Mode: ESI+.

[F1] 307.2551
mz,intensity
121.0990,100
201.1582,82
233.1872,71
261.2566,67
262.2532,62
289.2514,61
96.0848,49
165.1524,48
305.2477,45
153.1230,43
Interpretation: Tentative composition C20H33O2+. The selected precursor is its M+2 isotope peak. Elutes at 7.6 min.

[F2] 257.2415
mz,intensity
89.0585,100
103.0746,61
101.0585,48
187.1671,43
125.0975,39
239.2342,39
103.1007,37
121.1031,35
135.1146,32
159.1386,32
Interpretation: Unknown. Elutes at 7.7 min.

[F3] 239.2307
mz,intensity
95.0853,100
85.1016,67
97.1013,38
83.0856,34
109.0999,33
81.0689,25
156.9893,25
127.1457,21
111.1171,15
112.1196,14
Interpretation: No confident match or formula. Elutes at 7.7 min.

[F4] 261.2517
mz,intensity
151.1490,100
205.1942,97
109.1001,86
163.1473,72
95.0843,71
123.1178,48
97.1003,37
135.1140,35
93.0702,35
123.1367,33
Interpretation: Fragments with one fitting formula: 97.1003 C7H13+. Elutes at 7.7 min.

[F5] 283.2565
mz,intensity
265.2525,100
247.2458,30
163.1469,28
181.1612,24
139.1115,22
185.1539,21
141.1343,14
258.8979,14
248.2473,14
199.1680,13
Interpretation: Unassigned. Elutes at 7.8 min.

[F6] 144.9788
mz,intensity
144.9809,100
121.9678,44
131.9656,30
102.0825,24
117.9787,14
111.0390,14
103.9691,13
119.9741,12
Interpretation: Likely inorganic or metal-containing ion. This scan alone may not settle the call. Elutes at 7.8 min.

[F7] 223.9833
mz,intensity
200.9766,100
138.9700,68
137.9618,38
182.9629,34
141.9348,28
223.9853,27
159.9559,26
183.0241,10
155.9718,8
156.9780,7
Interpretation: Likely inorganic or metal-containing ion. Elutes at 8.0 min.

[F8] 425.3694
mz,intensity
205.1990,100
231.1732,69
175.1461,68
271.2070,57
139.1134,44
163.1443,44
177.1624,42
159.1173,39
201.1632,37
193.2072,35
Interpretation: Fragments with one fitting formula: 139.1134 C9H15O+. Elutes at 8.1 min.

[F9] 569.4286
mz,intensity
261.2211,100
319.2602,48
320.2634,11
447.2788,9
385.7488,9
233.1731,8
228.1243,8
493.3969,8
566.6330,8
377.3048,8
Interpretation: No annotation. Elutes at 8.2 min.

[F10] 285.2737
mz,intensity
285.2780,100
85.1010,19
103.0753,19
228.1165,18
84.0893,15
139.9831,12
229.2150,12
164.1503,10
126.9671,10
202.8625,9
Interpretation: Fragments with one fitting formula: 85.1010 C6H13+. Elutes at 8.2 min.

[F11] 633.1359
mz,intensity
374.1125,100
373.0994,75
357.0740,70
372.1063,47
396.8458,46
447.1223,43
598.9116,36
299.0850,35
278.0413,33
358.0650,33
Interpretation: Tentative composition C27H30NaO16+. This scan alone may not settle the call. Elutes at 8.3 min.
Assigned peaks: 357.0740 C20H14NaO5+; 373.0994 C12H21O13+; 447.1223 C20H24NaO10+

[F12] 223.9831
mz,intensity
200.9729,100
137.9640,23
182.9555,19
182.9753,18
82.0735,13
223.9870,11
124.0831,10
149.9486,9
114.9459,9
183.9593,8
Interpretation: Likely inorganic or metal-containing ion. This scan alone may not settle the call. Elutes at 8.5 min.

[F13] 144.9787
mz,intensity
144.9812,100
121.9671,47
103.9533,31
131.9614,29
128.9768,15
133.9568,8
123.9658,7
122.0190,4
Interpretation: Likely inorganic or metal-containing ion. Elutes at 8.5 min.

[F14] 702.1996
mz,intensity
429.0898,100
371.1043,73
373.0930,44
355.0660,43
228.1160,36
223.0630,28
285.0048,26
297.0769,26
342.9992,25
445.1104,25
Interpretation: Likely siloxane background ion. This scan alone may not settle the call. Elutes at 8.7 min.

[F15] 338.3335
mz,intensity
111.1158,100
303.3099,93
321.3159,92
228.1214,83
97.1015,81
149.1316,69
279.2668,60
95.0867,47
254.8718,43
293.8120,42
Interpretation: Fragments with one fitting formula: 111.1158 C8H15+, 97.1015 C7H13+, 95.0867 C7H11+. Elutes at 9.0 min.

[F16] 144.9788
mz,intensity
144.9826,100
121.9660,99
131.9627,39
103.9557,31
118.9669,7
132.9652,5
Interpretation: Likely inorganic or metal-containing ion. Elutes at 9.0 min.

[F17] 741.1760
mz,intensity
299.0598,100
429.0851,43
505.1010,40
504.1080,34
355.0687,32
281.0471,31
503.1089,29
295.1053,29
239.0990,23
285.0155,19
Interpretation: Likely siloxane background ion. This scan alone may not settle the call. Elutes at 9.1 min.

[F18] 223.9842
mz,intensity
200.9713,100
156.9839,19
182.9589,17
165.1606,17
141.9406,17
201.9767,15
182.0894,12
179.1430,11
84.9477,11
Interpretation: Likely inorganic or metal-containing ion. This scan alone may not settle the call. Elutes at 9.2 min.

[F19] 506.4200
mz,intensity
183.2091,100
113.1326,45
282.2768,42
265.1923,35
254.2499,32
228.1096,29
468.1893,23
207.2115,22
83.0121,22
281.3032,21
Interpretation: Fragments with one fitting formula: 113.1326 C8H17+. Elutes at 9.7 min.

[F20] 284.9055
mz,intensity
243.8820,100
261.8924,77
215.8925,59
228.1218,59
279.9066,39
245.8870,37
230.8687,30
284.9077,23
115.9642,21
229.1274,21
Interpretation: Likely inorganic or metal-containing ion. This scan alone may not settle the call. Elutes at 9.7 min.

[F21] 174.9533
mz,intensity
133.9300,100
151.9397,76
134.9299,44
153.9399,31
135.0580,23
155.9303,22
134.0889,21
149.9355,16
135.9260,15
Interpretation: Likely inorganic or metal-containing ion. This scan alone may not settle the call. Elutes at 9.8 min.

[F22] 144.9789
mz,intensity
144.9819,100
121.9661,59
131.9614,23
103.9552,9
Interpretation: Likely inorganic or metal-containing ion. Elutes at 9.9 min.

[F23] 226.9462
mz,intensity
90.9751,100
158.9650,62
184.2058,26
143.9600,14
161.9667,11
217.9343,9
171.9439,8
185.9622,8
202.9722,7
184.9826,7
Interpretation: Likely inorganic or metal-containing ion. This scan alone may not settle the call. Elutes at 9.9 min.

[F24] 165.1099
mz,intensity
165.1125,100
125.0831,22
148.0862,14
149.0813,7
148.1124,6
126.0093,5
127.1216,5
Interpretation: Tentative composition C6H14N4Na+. This scan alone may not settle the call. Elutes at 10.0 min.

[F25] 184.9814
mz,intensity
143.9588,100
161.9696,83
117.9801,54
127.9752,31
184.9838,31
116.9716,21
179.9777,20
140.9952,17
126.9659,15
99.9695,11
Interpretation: Likely inorganic or metal-containing ion. Elutes at 10.0 min.

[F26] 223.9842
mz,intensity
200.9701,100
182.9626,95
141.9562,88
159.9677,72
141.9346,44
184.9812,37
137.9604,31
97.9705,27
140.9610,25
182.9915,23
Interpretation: Likely inorganic or metal-containing ion. This scan alone may not settle the call. Elutes at 10.0 min.

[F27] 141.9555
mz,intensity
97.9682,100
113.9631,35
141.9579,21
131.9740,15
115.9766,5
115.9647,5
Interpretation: Likely inorganic or metal-containing ion. Elutes at 10.0 min.

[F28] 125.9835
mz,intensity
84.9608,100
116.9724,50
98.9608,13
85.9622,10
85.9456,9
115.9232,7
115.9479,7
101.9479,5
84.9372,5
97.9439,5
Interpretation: Likely inorganic or metal-containing ion. Elutes at 10.0 min.

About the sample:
Species: Homo sapiens
Mass spectrometer: maXis
Preparation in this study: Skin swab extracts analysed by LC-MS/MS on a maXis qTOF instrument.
Material: skin swab extract
Dataset: skin swabs
MassIVE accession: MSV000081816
